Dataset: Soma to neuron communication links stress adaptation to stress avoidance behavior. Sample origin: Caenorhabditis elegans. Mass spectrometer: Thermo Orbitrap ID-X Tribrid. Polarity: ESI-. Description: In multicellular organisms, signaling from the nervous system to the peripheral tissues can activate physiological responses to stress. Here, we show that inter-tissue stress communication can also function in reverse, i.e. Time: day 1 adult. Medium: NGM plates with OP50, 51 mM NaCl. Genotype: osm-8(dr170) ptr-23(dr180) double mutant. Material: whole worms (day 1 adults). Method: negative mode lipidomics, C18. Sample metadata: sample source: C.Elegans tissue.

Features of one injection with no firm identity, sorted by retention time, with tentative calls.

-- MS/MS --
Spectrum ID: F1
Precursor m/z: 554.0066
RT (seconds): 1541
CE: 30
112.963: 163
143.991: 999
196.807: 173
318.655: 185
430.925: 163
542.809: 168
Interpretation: Reads as inorganic or metal-containing ion.

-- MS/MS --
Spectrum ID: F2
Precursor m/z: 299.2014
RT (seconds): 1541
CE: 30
59.014: 973 <C2H3O2->
217.003: 680
299.203: 999 <precursor>
Interpretation: Best ion formula, uncertain: C20H27O2-. The spectrum may be mixed.
Possible structures for C20H28O2 [M-H]- (probability): dehydroabietic acid, CC(C)c1ccc2c(c1)CCC1C(C)(C(=O)O)CCCC21C 0.41; none of these 0.59

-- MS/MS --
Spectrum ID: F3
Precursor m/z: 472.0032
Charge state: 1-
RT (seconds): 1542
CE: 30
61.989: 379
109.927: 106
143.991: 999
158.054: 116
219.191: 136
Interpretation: Probably not a sample metabolite as such: salt cluster ion, C10H15NO13Na5-.

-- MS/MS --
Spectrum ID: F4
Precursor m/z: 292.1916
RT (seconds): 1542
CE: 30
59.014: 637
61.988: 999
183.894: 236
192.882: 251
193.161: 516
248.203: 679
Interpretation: Best ion formula, uncertain: C17H26NO3-. This ion alone may not settle the call. The spectrum may be mixed.

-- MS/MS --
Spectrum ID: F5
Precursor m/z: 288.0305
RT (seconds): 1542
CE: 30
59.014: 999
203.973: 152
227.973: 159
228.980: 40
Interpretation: Formula candidates: C7H15NO7PS- 0.12. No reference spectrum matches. The spectrum may be mixed.

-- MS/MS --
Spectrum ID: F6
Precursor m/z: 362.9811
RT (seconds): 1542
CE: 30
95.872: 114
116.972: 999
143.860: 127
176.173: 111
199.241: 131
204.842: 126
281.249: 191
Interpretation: Reads as inorganic or metal-containing ion.

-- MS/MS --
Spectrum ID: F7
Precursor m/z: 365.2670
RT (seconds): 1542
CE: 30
59.013: 74 <C2H3O2->
61.988: 31
118.969: 123
119.947: 147
143.991: 30
283.264: 999 <C18H35O2- loss of C2H3NaO2>
306.970: 36
365.268: 143 <precursor>
Interpretation: Best ion formula, uncertain: C20H38NaO4-. This ion alone may not settle the call.

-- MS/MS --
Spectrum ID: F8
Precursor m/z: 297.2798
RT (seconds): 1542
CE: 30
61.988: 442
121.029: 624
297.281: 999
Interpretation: Best ion formula, uncertain: C19H37O2-. A better scan would help confirm this. The spectrum may be mixed.
